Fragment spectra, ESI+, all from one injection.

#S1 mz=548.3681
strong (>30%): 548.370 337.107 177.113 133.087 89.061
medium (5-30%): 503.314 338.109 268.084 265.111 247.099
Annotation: Ion C24H54NO12+, likely [M+NH4]+ of C24H50O12; structure open. A better scan would help confirm this. (p = 0.73). Observed at 3.2 min.
Possible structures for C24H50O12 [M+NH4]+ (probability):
- CCOCCOCCOCCOCCOCCOCCOCCOCCOCCOCCOCCO (in silico) 0.11
- something else 0.89
Peaks:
- 548.370: C24H54NO12+ precursor
- 247.099: C14H15O4+
- 177.113: C8H17O4+
- 133.087: C6H13O3+
- 89.061: C4H9O2+

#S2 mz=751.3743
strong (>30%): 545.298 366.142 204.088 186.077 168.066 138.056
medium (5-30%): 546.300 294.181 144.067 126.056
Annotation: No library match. Formula: undetermined. Observed at 3.2 min.

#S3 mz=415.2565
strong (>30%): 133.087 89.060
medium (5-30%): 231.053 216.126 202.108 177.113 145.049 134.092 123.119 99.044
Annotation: Likely Nonaethylene glycol, OCCOCCOCCOCCOCCOCCOCCOCCOCCO (C18H38O10, [M+H]+). (p = 0.78). Observed at 3.0 min.
Possible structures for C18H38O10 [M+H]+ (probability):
- Nonaethylene glycol, OCCOCCOCCOCCOCCOCCOCCOCCOCCO 0.78
- something else 0.22
Peaks:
- 177.113: C8H17O4+ (piece *CCOCCOCCOCCO)
- 145.049: C6H9O4+
- 133.087: C6H13O3+ (piece *CCOCCOCCO)
- 99.044: C5H7O2+
- 89.060: C4H9O2+ (piece *CCOCCO)

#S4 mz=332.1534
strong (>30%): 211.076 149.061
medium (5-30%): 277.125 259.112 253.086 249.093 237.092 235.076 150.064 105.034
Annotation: Tentative composition C18H22NO5+. A better scan would help confirm this. (p = 0.76). Observed at 3.2 min.
Peaks:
- 253.086: C16H13O3+ loss of C2H9NO2
- 249.093: C17H13O2+ loss of CH9NO3
- 237.092: C16H13O2+ loss of C2H9NO3
- 235.076: C16H11O2+ loss of C2H11NO3
- 211.076: C14H11O2+
- 149.061: C9H9O2+
- 105.034: C7H5O+

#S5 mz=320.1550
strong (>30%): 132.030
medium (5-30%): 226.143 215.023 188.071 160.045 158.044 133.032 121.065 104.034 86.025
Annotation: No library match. Candidate ion formulas, none certain: C14H26NO5S+, score 0.18. Fragments with one fitting formula: 104.034 C3H6NO3+, 86.025 C3H4NO2+. Observed at 3.2 min.

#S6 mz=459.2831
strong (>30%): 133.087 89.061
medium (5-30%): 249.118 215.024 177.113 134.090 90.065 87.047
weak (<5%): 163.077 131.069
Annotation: Likely decaethylene glycol, OCCOCCOCCOCCOCCOCCOCCOCCOCCOCCO (C20H42O11, [M+H]+). Class: Organooxygen compounds. (p = 0.89). Observed at 3.1 min.
Possible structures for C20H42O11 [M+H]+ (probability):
- decaethylene glycol, OCCOCCOCCOCCOCCOCCOCCOCCOCCOCCO 0.89
- something else 0.11
Peaks:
- 177.113: C8H17O4+ (piece *CCOCCOCCOCCO)
- 163.077: C10H11O2+
- 133.087: C6H13O3+ (piece *CCOCCOCCO)
- 131.069: C6H11O3+
- 89.061: C4H9O2+ (piece *CCOCCO)

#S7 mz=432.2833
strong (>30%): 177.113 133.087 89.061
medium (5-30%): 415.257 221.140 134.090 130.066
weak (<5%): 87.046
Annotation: Likely Nonaethylene glycol, OCCOCCOCCOCCOCCOCCOCCOCCOCCO (C18H38O10, [M+NH4]+). Class: Organooxygen compounds. (p = 0.87). Observed at 3.0 min.
Possible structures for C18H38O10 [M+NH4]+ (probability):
- Nonaethylene glycol, OCCOCCOCCOCCOCCOCCOCCOCCOCCO 0.87
- something else 0.13
Peaks:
- 415.257: C18H39O10+ loss of NH3
- 221.140: C10H21O5+ (piece *CCOCCOCCOCCOCCO)
- 177.113: C8H17O4+ (piece *CCOCCOCCOCCO)
- 133.087: C6H13O3+ (piece *CCOCCOCCO)
- 89.061: C4H9O2+ (piece *CCOCCO)

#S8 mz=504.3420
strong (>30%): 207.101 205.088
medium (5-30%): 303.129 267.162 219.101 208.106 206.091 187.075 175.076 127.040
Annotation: Ion C22H50NO11+, likely [M+NH4]+ of C22H46O11; structure open. A better scan would help confirm this. (p = 0.79). Observed at 3.1 min.
Possible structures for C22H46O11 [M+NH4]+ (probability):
- CCOCCOCCOCCOCCOCCOCCOCCOCCOCCOCCO 0.30
- something else 0.70
Peaks:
- 303.129: C10H23O10+
- 219.101: C13H15O3+
- 207.101: C12H15O3+
- 187.075: C12H11O2+
- 175.076: C11H11O2+
- 127.040: C6H7O3+

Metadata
Sample origin: Homo sapiens
Acquired on: maXis
Preparation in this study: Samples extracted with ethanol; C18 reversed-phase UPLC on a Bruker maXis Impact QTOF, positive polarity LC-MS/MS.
Run details: clinical group: healthy late preterm infant; material: feces; method: C18 RP-UPLC maXis Impact positive mode
MassIVE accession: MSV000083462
